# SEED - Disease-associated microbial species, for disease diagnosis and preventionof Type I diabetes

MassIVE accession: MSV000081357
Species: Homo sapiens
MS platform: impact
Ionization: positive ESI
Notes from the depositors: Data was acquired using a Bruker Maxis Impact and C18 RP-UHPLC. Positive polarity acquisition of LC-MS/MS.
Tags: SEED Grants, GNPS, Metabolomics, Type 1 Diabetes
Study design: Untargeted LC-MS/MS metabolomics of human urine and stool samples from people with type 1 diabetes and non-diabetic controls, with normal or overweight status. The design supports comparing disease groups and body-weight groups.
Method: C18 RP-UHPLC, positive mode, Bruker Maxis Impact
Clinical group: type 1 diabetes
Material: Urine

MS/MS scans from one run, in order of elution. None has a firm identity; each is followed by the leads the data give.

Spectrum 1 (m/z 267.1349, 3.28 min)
84.081: 47 [C5H10N+]
84.961: 26
134.098: 999 [C9H12N+]
135.101: 80
144.995: 20
161.109: 220 [C10H13N2+]
162.093: 211 [C10H12NO+]
163.006: 24
163.077: 27
191.073: 49 [C11H11O3+ (C2H8N2O lost)]
197.082: 21
197.130: 92 [C10H17N2O2+ (C3H2O2 lost)]
Best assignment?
Ion C13H19N2O4+, likely [M+H]+ of C13H18N2O4; structure open. A better scan would help confirm this.
Ranked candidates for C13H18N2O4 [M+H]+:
0.16 CC(=O)NC(CCCCn1cccc1C=O)C(=O)O (in silico)
0.84 none of these

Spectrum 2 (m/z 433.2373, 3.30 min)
85.029: 458 [C4H5O2+]
109.101: 53
122.028: 47 [C3H8NO2S+]
123.118: 113 [C9H15+]
130.087: 262 [C6H12NO2+]
133.103: 43 [C10H13+]
144.103: 253 [C7H14NO2+]
148.099: 54 [C6H14NO3+]
151.113: 206 [C10H15O+]
152.116: 28
169.124: 156 [C10H17O2+]
170.128: 25
193.055: 32 [C7H13O4S+]
211.066: 95 [C7H15O5S+]
229.075: 130 [C7H17O6S+]
253.145: 676 [C14H21O4+]
254.147: 122
255.056: 83
255.158: 30 [C9H23N2O6+]
256.156: 155 [C13H22NO4+]
273.066: 66
298.202: 78 [C16H28NO4+]
312.217: 26
313.226: 31
314.235: 37 [C17H32NO4+]
346.207: 53 [C17H32NO4S+ (C3H5NO2 lost)]
372.221: 25
433.238: 999 [C20H37N2O6S+ (precursor)]
Annotation?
Tentative composition C20H37N2O6S+.

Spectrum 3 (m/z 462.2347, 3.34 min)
85.029: 676 [C4H5O2+]
125.099: 110
130.052: 149 [C5H8NO3+]
144.102: 124 [C7H14NO2+]
147.080: 70
160.047: 84
183.140: 111 [C11H19O2+]
205.128: 82
217.122: 68
225.080: 156 [C14H11NO2+•]
227.130: 554 [C12H19O4+]
228.132: 92
235.138: 84 [C17H17N+•]
243.093: 593
244.095: 81
259.081: 76
261.064: 85 [C10H13O8+]
261.105: 132
267.093: 177
275.084: 115
285.076: 67
285.107: 133
286.204: 544 [C15H28NO4+]
287.126: 265
287.212: 108
320.137: 86 [C13H22NO8+]
460.303: 72
462.236: 999 [C21H36NO10+ (precursor)]
Annotation?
Tentative composition C21H36NO10+. A better scan would help confirm this.

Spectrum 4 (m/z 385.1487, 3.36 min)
88.041: 53
93.072: 71
95.086: 85 [C7H11+]
119.086: 57 [C9H11+]
121.103: 88 [C9H13+]
122.025: 52
123.119: 67 [C9H15+]
131.085: 55
133.102: 70 [C10H13+]
147.080: 66 [C8H12NaO+]
147.118: 74 [C11H15+]
151.112: 79 [C10H15O+]
191.108: 170 [C12H15O2+]
193.126: 58
199.023: 69 [C6H8NaO6+]
207.104: 146 [C12H15O3+]
209.118: 999 [C10H18NaO3+]
210.120: 71
211.133: 98 [C10H20NaO3+]
217.034: 149 [C6H10NaO7+]
228.116: 55
241.043: 61
262.116: 279
283.119: 84
321.149: 88
323.105: 72
325.093: 61 [C13H18NaO8+ (C3H8O lost)]
327.111: 64
Annotation?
Tentative composition C16H26NaO9+. A better scan would help confirm this.

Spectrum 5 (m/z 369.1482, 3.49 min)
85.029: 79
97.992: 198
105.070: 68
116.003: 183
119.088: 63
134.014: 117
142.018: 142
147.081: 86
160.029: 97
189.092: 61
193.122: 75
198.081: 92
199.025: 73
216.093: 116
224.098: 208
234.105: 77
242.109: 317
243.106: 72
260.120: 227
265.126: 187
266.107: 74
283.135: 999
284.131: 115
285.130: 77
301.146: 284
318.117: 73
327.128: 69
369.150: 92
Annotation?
Small ions: 119.088 C9H11+, 85.029 C4H5O2+.

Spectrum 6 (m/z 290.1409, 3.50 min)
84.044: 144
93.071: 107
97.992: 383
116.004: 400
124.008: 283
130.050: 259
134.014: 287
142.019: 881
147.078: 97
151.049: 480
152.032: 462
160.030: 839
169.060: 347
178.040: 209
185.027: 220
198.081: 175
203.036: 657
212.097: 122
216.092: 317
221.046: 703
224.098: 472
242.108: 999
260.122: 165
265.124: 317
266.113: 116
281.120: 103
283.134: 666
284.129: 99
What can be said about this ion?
Small ions: 93.071 C7H9+.

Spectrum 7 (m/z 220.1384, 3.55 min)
61.013: 59
69.072: 47
73.030: 110 [C3H5O2+]
79.054: 169 [C6H7+]
81.071: 211 [C6H9+]
83.051: 97 [C5H7O+]
83.086: 504 [C6H11+]
84.089: 69
87.044: 44 [C4H7O2+]
91.055: 114 [C7H7+]
95.087: 64 [C7H11+]
97.102: 999 [C7H13+]
98.105: 82
98.976: 102
101.097: 106 [C6H13O+]
105.071: 70 [C8H9+]
107.086: 346 [C8H11+]
115.057: 158
116.986: 34
117.072: 43 [C9H9+]
125.097: 635 [C8H13O+ (C2H9NOS lost)]
126.097: 39
135.012: 37
143.108: 215 [C8H15O2+ (C2H7NS lost)]
162.128: 37
176.979: 67
199.998: 39
203.113: 151 [C10H19O2S+ (NH3 lost)]
What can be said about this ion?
Tentative composition C10H22NO2S+. The call may need more than this one scan.

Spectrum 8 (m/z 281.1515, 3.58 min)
84.082: 46 [C5H10N+]
120.082: 67 [C8H10N+]
130.087: 29
134.098: 999 [C9H12N+]
135.101: 82
148.114: 307 [C10H14N+]
149.117: 25
166.125: 26
175.124: 77 [C11H15N2+]
176.109: 216 [C11H14NO+]
177.111: 22
197.130: 196 [C10H17N2O2+ (C4H4O2 lost)]
211.147: 91 [C11H19N2O2+ (C3H2O2 lost)]
239.140: 78 [C12H19N2O3+ (C2H2O lost)]
253.157: 31
What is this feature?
Ion C14H21N2O4+, likely [M+H]+ of C14H20N2O4; structure open.
Ranked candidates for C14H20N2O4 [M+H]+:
0.17 CC(=O)NC(CCCCn1c(C)ccc1C=O)C(=O)O (in silico)
0.83 none of these

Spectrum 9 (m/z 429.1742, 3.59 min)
191.109: 55 [C12H15O2+]
227.096: 27
253.143: 999 [C12H22NaO4+]
254.147: 121
287.118: 28
306.100: 26
429.172: 115 [C18H30NaO10+ (precursor)]
What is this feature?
Ion C18H30NaO10+, likely [M+Na]+ of C18H30O10; structure open. A better scan would help confirm this.

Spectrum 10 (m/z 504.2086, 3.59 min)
141.020: 27
151.076: 20
153.056: 77 [C8H9O3+]
154.063: 23
185.082: 28
197.083: 999 [C10H13O4+]
198.086: 113
261.115: 35
261.135: 23
269.108: 52
271.121: 21
287.119: 226
288.122: 27
293.140: 120 [C16H21O5+]
294.142: 22
305.129: 128 [C16H19NO5+•]
333.133: 40
357.125: 22
445.140: 79 [C19H25O12+ (C3H9N lost)]
463.150: 46
Identity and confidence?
Tentative composition C22H34NO12+.

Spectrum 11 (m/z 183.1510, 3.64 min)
72.081: 999 [C4H10N+]
84.959: 94
98.971: 54
98.987: 72
103.008: 55
120.056: 70
121.022: 69
139.032: 204
141.025: 138
142.985: 65
148.055: 74
163.078: 84
174.990: 65
176.982: 66
What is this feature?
Tentative composition C10H19N2O+. A better scan would help confirm this.

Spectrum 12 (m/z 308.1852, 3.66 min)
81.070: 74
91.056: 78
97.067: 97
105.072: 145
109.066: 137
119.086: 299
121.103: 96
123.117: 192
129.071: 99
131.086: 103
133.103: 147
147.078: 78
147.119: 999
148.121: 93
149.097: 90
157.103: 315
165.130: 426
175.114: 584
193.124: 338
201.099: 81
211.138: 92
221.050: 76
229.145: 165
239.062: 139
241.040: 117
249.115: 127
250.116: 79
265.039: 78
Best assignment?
Small ions: 165.130 C11H17O+, 157.103 C12H13+, 147.119 C11H15+, 133.103 C10H13+, 131.086 C10H11+, 129.071 C10H9+, 121.103 C9H13+, 119.086 C9H11+, 109.066 C7H9O+, 105.072 C8H9+, 91.056 C7H7+, 81.070 C6H9+.

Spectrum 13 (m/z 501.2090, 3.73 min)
127.077: 23
141.020: 24
151.077: 999
152.080: 116
175.076: 47 [C11H11O2+]
229.126: 32
247.135: 254
248.138: 57
265.145: 102
266.149: 21
271.211: 28
305.103: 36
Best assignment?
Ion C26H30FN2O7+, likely [M+H]+ of C26H29FN2O7; structure open. A better scan would help confirm this.

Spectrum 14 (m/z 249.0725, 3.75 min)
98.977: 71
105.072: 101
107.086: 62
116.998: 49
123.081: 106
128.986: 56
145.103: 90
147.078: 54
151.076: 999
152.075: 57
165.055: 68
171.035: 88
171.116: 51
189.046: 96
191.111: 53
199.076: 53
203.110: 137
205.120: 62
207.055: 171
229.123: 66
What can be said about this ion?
Small ions: 145.103 C11H13+, 105.072 C8H9+.

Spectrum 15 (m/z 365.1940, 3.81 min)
79.055: 49 [C6H7+]
81.072: 61
84.081: 690 [C5H10N+]
95.050: 49 [C6H7O+]
95.086: 152 [C7H11+]
105.071: 51 [C8H9+]
121.066: 79 [C8H9O+]
123.082: 999 [C8H11O+]
124.085: 146
129.104: 180 [C6H13N2O+]
130.088: 459 [C6H12NO2+]
131.087: 57 [C10H11+]
143.089: 57
145.104: 79
147.114: 249 [C6H15N2O2+]
171.085: 455 [C9H15OS+]
185.137: 63 [C11H21S+]
206.157: 292 [C13H20NO+]
209.138: 51 [C13H21S+]
211.148: 60
219.089: 571 [C10H19OS2+]
254.158: 351 [C14H24NOS+]
255.156: 61 [C13H23N2OS+]
269.195: 175 [C16H29OS+ (H4N2O2S lost)]
270.201: 59
317.191: 274 [C15H29N2O3S+ (CH4S lost)]
318.191: 71
365.193: 158 [C16H33N2O3S2+ (precursor)]
Identity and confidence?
Ion C16H33N2O3S2+, likely [M+H]+ of C16H32N2O3S2; structure open. Likely class: Carboxylic acids and derivatives.
Ranked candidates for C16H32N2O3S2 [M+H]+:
0.18 CSCCC(CCCCC(=O)NCCCCC(N)C(=O)O)SC (in silico)
0.82 none of these
